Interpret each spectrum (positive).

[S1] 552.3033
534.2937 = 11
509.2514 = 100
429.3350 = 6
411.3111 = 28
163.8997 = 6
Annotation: Likely the lipid LPE 22:4 (C27H48NO7P, [M+Na]+). This scan alone may not settle the call. Observed at 19.4 min.
Peak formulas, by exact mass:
534.2937 C27H46NNaO6P+ loss of H2O
509.2514 C24H41NNaO7P+•
429.3350 C26H46NaO3+ loss of CH2NO4P

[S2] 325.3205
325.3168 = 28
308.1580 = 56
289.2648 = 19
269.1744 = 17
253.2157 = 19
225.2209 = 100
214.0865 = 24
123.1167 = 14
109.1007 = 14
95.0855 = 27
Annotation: Ion formula probably C20H41N2O+. This scan alone may not settle the call. Observed at 19.4 min.
Peak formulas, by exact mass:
225.2209 C15H29O+ loss of C5H12N2
123.1167 C9H15+
109.1007 C8H13+
95.0855 C7H11+

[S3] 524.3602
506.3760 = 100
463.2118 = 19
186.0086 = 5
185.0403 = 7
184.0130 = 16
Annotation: Ion formula probably C26H53NO7P+. The selected precursor is its M+2 isotope peak. Observed at 19.2 min.

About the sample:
Source: Mus musculus
MS platform: LTQ Orbitrap Velos
Sample: treatment: West Nile virus E218A mutant; material: brain cortex; time: 4 days; strain: C57BL/6J; extract: MPLEx chloroform/methanol, lipid phase; method: LC-MS/MS lipidomics, positive mode, C18 150 mm
Project: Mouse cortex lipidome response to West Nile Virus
Keywords: omics, lipidomics, WNV
Accession: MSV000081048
